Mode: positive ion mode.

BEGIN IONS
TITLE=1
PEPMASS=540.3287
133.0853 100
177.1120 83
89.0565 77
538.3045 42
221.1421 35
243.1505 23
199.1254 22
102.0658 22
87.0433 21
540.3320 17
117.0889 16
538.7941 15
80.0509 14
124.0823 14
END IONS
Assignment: Low-mass fragments fit 87.0433 C4H7O2+. RT = 209 s

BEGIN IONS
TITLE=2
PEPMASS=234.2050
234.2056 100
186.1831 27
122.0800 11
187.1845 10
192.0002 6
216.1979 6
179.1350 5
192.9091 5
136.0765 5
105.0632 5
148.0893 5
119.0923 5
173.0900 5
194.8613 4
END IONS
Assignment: Ion formula C12H28NO3+; adduct and structure open. This scan alone may not settle the call. RT = 205 s

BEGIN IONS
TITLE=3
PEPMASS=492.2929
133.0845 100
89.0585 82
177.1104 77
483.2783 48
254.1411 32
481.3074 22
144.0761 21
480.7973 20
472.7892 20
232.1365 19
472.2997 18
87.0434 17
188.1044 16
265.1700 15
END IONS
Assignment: Low-mass fragments fit 144.0761 C5H10N3O2+, 89.0585 C4H9O2+, 87.0434 C4H7O2+. RT = 202 s

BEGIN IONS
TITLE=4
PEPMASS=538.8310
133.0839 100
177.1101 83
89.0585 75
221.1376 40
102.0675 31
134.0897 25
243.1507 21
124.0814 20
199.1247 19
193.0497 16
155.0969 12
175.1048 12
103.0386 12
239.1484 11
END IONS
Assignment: Low-mass fragments fit 103.0386 C4H7O3+, 89.0585 C4H9O2+. RT = 209 s

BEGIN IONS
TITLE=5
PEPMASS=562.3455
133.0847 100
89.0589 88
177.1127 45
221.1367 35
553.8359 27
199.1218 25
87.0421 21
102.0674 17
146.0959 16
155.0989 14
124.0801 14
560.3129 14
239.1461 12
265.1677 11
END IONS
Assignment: Best ion formula, uncertain: C24H52NO13+. Estimated probability 0.54. RT = 212 s.
Peaks:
- 89.0589 C4H9O2+
- 133.0847 C6H13O3+
- 177.1127 C8H17O4+
- 221.1367 C10H21O5+
- 265.1677 C15H23NO3+•
Structure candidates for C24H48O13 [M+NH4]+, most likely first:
- COC(=O)CCOCCOCCOCCOCCOCCOCCOCCOCCOCCOCCO: 18%
- CCOC(=O)COCCOCCOCCOCCOCCOCCOCCOCCOCCOCCO (in silico): 5%
- other: 77%

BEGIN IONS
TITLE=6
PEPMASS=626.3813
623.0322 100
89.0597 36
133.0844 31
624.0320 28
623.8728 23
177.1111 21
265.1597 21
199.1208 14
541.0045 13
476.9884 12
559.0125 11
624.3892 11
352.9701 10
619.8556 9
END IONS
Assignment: Low-mass fragments fit 89.0597 C4H9O2+. RT = 218 s

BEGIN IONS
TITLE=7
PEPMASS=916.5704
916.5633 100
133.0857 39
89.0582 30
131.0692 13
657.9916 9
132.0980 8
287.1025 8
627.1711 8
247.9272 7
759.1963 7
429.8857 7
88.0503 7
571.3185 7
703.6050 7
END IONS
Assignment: [M+NH4]+ of C40H82O21, probably OCCOCCOCCOCCOCCOCCOCCOCCOCCOCCOCCOCCOCCOCCOCCOCCOCCOCCOCCOCCO. RT = 200 s

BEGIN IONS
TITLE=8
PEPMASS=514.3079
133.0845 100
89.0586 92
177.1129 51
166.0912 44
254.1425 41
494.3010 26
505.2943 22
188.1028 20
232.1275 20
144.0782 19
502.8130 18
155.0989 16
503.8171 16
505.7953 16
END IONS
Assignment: Mass differences fit HF to 494.3010. Low-mass fragments fit 89.0586 C4H9O2+. RT = 205 s

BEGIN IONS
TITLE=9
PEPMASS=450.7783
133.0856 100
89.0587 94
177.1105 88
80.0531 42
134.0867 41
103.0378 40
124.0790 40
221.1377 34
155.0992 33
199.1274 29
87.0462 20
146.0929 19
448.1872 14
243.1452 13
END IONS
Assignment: Low-mass fragments fit 103.0378 C4H7O3+, 89.0587 C4H9O2+. RT = 201 s

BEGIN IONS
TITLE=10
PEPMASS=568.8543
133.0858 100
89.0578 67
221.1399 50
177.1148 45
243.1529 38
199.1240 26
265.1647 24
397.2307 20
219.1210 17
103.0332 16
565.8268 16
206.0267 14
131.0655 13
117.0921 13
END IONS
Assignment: Unknown. RT = 213 s

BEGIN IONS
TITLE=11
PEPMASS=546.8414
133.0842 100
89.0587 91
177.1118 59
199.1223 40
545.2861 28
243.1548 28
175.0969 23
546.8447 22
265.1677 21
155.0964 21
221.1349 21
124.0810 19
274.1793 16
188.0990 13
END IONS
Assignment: Low-mass fragments fit 89.0587 C4H9O2+. RT = 209 s

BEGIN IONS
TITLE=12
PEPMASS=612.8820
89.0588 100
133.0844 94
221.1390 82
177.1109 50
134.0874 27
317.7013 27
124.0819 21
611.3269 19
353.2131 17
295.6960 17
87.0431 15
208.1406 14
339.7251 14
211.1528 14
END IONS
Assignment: Low-mass fragments fit 89.0588 C4H9O2+, 87.0431 C4H7O2+. RT = 215 s

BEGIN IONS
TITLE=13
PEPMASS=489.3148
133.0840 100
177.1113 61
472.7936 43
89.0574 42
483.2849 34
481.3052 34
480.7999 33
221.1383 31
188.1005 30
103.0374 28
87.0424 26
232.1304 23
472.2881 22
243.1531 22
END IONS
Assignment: Mass differences fit NH3 to 472.2881. RT = 204 s

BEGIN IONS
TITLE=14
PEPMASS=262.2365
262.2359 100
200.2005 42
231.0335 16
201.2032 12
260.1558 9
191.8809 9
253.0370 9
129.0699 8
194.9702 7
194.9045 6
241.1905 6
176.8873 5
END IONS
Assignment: Best ion formula, uncertain: C14H32NO3+. This scan alone may not settle the call. RT = 204 s

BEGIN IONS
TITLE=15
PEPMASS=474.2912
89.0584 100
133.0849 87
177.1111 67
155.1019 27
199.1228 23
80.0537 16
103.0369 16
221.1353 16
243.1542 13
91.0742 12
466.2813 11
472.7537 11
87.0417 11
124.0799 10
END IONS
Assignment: Best ion formula, uncertain: C20H44NO11+. This scan alone may not settle the call. RT = 203 s

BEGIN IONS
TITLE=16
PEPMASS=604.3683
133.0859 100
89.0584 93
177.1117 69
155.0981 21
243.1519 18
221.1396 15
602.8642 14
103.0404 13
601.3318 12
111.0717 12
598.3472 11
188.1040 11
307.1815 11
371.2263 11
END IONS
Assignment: Best ion formula, uncertain: C30H54NO11+. This scan alone may not settle the call. Estimated probability 0.84. RT = 215 s.
Peaks:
- 103.0404 C7H5N+•
- 133.0859 C6H13O3+
- 177.1117 C8H17O4+
- 221.1396 C13H19NO2+•
- 371.2263 C16H35O9+

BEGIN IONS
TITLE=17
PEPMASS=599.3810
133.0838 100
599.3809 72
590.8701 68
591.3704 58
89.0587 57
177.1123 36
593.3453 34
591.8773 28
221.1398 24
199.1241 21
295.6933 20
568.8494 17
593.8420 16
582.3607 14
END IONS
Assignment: Low-mass fragments fit 89.0587 C4H9O2+. RT = 213 s

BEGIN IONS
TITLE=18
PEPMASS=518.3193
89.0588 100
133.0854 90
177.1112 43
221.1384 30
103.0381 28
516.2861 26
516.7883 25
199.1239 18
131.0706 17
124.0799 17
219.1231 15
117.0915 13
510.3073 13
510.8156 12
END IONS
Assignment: Best ion formula, uncertain: C22H48NO12+. This scan alone may not settle the call. Estimated probability 0.73. RT = 207 s.
Peaks:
- 89.0588 C4H9O2+
- 103.0381 C4H7O3+
- 117.0915 C6H13O2+
- 131.0706 C6H11O3+
- 133.0854 C6H13O3+
- 177.1112 C8H17O4+
- 219.1231 C10H19O5+
- 221.1384 C10H21O5+
Structure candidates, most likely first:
- NOCCOCCOCCOCCOCCOCCOCCOCCOCCOCCOCCO as [M+H]+: 12%
- CC(=O)OCCOCCOCCOCCOCCOCCOCCOCCOCCOCCO as [M+NH4]+ (in silico): 3%
- other: 85%

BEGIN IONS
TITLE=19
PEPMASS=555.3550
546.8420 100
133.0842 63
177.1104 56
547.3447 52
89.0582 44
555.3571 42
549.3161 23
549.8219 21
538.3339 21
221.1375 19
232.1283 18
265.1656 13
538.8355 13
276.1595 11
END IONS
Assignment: Best ion formula, uncertain: C30H51O9+. This scan alone may not settle the call. Some main peaks are unassigned, so the spectrum may be mixed. RT = 209 s

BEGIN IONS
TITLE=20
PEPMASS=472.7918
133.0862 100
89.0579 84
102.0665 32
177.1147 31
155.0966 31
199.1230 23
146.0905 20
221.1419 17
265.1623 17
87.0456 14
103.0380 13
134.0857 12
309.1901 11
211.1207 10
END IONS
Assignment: Low-mass fragments fit 133.0862 C6H13O3+, 103.0380 C4H7O3+. RT = 203 s

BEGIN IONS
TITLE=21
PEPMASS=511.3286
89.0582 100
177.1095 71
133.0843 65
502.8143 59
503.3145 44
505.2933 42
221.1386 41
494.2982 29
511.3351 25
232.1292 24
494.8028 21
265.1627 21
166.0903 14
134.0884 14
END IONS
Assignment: Best ion formula, uncertain: C28H47O8+. This scan alone may not settle the call. Some main peaks are unassigned, so the spectrum may be mixed. RT = 205 s

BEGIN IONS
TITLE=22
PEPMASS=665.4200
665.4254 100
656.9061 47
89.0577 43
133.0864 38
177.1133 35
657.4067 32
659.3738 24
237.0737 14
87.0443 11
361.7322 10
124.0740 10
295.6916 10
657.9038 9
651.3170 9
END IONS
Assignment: Best ion formula, uncertain: C32H66KO11+. This scan alone may not settle the call. RT = 218 s

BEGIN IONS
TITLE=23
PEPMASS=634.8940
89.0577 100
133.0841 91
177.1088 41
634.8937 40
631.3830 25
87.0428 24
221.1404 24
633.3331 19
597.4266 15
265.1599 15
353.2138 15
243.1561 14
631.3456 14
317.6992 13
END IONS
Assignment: Low-mass fragments fit 87.0428 C4H7O2+. RT = 218 s

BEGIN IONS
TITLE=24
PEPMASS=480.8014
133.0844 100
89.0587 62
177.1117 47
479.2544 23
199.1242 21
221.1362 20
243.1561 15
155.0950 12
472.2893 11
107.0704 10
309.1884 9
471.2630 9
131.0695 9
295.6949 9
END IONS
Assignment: Low-mass fragments fit 107.0704 C4H11O3+, 89.0587 C4H9O2+. RT = 202 s

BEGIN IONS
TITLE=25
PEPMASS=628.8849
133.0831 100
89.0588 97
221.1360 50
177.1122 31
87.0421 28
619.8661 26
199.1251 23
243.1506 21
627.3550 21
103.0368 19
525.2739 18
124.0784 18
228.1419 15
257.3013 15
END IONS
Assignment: Low-mass fragments fit 89.0588 C4H9O2+. RT = 218 s

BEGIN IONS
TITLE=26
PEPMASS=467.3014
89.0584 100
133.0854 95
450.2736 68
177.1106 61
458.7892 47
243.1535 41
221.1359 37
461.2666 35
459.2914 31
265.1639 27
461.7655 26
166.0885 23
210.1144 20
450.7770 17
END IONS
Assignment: Best ion formula, uncertain: C26H43O7+. This scan alone may not settle the call. RT = 200 s

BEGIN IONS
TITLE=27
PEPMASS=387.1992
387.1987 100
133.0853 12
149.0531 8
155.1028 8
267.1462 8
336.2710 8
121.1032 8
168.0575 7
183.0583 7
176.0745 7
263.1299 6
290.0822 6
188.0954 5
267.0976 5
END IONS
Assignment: Ion formula C17H32NaO8+; adduct and structure open. Another ion of the same compound would help confirm this. RT = 214 s

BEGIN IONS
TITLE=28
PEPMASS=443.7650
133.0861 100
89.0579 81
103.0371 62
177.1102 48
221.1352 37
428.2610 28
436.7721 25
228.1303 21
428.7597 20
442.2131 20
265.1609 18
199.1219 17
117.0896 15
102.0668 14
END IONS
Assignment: Low-mass fragments fit 133.0861 C6H13O3+. RT = 199 s

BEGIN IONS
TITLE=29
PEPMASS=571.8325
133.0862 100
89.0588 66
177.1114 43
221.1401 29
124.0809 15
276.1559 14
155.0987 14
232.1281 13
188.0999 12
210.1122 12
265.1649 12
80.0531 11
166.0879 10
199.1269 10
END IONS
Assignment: Low-mass fragments fit 133.0862 C6H13O3+, 89.0588 C4H9O2+. RT = 212 s

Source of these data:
Source: Homo sapiens
Instrument: maXis
Study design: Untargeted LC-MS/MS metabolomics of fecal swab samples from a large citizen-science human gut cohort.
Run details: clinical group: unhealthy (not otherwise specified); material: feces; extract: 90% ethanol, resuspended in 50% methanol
Dataset: AmericanGut3K dataset
Repository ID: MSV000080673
